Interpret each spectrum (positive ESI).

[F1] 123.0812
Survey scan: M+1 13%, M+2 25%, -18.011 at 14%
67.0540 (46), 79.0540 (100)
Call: Ion formula C8H11O+; adduct and structure open. Confidence 0.99. Observed at 2.6 min. CE 20.
Peak assignments: 79.0540 C6H7+ (loss of C2H4O); 67.0540 C5H7+ (loss of C3H4O)

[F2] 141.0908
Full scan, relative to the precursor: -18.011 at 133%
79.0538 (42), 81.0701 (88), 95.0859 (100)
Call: Likely formula C8H12O2 ([M+H]+, ion C8H13O2+). Confidence 0.85. Observed at 2.6 min. CE 20.
Peak assignments: 95.0859 C7H11+ (loss of CH2O2); 81.0701 C6H9+ (loss of C2H4O2); 79.0538 C6H7+ (loss of C2H6O2)
Possible structures (probability): (1-hydroxycyclohexyl)acetic acid, O=C(O)CC1(O)CCCCC1 as [M+H-H2O]+ 11%; 6-propyl-3,4-dihydropyran-2-one, CCCC1=CCCC(=O)O1 as [M+H]+ 7%; 2-spiro[2.3]hexan-6-ylacetic acid, O=C(O)CC1CCC12CC2 as [M+H]+ 5%; not listed 77%

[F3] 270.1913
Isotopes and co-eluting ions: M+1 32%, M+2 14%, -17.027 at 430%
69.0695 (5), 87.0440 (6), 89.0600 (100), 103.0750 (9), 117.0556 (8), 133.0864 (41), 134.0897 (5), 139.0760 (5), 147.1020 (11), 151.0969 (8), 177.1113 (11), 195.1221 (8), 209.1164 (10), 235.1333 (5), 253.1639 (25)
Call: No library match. No confident formula. Mass differences fit NH3 to 253.1639. Observed at 2.6 min. CE 20.

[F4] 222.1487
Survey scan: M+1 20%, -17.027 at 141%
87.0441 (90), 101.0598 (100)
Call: Ion formula C13H20NO2+; adduct and structure open. Another ion of the same compound would help confirm this. Confidence 0.93. Observed at 2.7 min. CE 20.
Peak assignments: 101.0598 C5H9O2+; 87.0441 C4H7O2+

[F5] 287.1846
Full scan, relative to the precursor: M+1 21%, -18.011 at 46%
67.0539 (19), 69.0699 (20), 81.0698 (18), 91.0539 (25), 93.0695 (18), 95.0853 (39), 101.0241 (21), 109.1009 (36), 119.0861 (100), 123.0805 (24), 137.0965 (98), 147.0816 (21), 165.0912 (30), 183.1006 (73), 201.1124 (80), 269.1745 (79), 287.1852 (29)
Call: Ion formula C15H27O5+; adduct and structure open. A better scan would help confirm this. Confidence 0.97. Observed at 2.7 min. CE 20.
Peak assignments: 287.1852 C15H27O5+ precursor; 269.1745 C15H25O4+ (loss of H2O); 201.1124 C10H17O4+ (loss of C5H10O); 183.1006 C10H15O3+; 147.0816 C10H11O+; 137.0965 C9H13O+; 123.0805 C8H11O+; 119.0861 C9H11+; 109.1009 C8H13+; 101.0241 C4H5O3+; 95.0853 C7H11+; 93.0695 C7H9+; 91.0539 C7H7+; 81.0698 C6H9+; 69.0699 C5H9+; 67.0539 C5H7+

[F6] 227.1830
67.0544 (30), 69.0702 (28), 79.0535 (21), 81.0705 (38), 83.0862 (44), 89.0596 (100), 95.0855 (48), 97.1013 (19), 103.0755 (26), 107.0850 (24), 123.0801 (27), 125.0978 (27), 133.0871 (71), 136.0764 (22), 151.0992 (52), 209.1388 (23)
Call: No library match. No confident formula. Fragments with one fitting formula: 97.1013 C7H13+, 83.0862 C6H11+, 69.0702 C5H9+. Observed at 2.8 min. CE 20.

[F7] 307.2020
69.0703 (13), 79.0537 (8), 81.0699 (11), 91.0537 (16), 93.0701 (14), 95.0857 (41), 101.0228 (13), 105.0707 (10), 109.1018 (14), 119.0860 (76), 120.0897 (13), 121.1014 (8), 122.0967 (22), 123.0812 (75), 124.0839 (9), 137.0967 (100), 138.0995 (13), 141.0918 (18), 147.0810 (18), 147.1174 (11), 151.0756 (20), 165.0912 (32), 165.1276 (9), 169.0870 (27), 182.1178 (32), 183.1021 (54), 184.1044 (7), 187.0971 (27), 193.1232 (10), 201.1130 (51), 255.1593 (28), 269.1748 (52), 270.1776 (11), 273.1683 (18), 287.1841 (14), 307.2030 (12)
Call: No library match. Candidate ion formulas, none certain: C17H27N2O3+ (score 0.19, explains 81%). Fragments with one fitting formula: 69.0703 C5H9+. Observed at 2.8 min. CE 20.

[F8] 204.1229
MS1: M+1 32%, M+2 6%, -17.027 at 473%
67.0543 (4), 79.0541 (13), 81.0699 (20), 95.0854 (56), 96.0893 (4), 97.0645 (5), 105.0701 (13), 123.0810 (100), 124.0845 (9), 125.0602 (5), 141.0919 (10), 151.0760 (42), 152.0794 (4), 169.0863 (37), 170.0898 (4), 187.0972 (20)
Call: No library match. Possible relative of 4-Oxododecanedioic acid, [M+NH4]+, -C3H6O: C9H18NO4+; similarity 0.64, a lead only. No confident formula. Mass differences fit NH3 to 187.0972, H2O + NH3 to 169.0863. Observed at 2.8 min. CE 20.

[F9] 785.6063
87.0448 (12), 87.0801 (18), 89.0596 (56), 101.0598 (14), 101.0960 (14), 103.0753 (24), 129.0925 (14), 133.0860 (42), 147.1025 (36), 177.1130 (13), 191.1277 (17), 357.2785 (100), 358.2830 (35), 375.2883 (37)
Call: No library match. No confident formula. Fragments with one fitting formula: 89.0596 C4H9O2+, 87.0448 C4H7O2+. The spectrum may be mixed. Observed at 3.0 min. CE 20.

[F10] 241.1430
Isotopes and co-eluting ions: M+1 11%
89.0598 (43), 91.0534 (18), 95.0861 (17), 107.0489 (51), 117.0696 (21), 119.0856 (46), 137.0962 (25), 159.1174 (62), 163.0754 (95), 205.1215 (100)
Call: Tentative composition C13H21O4+. Confidence 0.82. Observed at 3.0 min. CE 20.
Peak assignments: 205.1215 C13H17O2+ (loss of 2 H2O); 163.0754 C10H11O2+ (loss of C3H10O2); 159.1174 C12H15+ (loss of CH6O4); 137.0962 C9H13O+; 119.0856 C9H11+; 117.0696 C9H9+; 107.0489 C7H7O+; 95.0861 C7H11+; 91.0534 C7H7+; 89.0598 C4H9O2+

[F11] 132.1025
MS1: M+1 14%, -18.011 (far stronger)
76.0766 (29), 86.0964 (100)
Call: Ion formula C6H14NO2+; adduct and structure open. Another ion of the same compound would help confirm this. Confidence 0.96. Observed at 3.1 min. CE 20.
Peak assignments: 86.0964 C5H12N+ (loss of CH2O2); 76.0766 C3H10NO+ (loss of C3H4O)

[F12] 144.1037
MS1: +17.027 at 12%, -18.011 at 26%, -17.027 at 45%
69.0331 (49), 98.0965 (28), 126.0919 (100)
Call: Ion formula C7H14NO2+; adduct and structure open. Confidence 0.99. Observed at 3.1 min. CE 20.
Peak assignments: 126.0919 C7H12NO+ (loss of H2O); 98.0965 C6H12N+ (loss of CH2O2); 69.0331 C4H5O+ (loss of C3H9NO)

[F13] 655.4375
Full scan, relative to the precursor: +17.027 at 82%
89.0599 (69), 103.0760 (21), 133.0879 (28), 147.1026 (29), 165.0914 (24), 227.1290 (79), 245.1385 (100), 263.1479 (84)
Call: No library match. Candidate ion formulas, none certain: C36H63O10+ (score 0.10, explains 100%). Fragments with one fitting formula: 89.0599 C4H9O2+. Observed at 3.1 min. CE 20.

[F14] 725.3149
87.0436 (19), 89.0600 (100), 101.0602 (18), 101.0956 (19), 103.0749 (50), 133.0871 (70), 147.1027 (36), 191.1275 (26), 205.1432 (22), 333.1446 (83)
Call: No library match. Candidate ion formulas, none certain: C37H50NaO13+ (score 0.12, explains 100%). Fragments with one fitting formula: 89.0600 C4H9O2+, 87.0436 C4H7O2+. The spectrum may be mixed. Observed at 3.1 min. CE 20.

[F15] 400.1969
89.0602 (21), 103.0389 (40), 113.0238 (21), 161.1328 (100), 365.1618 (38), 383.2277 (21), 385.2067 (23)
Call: [M+NH4]+ of C19H26O8; a weak lead is CC(C)Cc1ccc(C(C)C(=O)OC2OC(C(=O)O)C(O)C(O)C2O)cc1 or something close to it. Confidence 0.63. Observed at 3.2 min. CE 20.
Peak assignments: 365.1618 C19H25O7+ (loss of H2O + NH3); 161.1328 C12H17+; 113.0238 C5H5O3+; 103.0389 C4H7O3+; 89.0602 C4H9O2+
Possible structures for C19H26O8 [M+NH4]+ (probability): CC(C)Cc1ccc(C(C)C(=O)OC2OC(C(=O)O)C(O)C(O)C2O)cc1 63%; not listed 37%

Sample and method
Sample origin: Homo sapiens
Acquired on: Bruker Impact II QqTOF
Sample metadata: method: HILIC; SeQuant ZIC-pHILIC Column; Bruker Impact II QqTOF; material: serum; clinical group: compensated NAFLD-related cirrhosis; chromatography: HILIC; SeQuant ZIC-pHILIC Column
Data set: Cirrhosis-related metabolomics study
Accession: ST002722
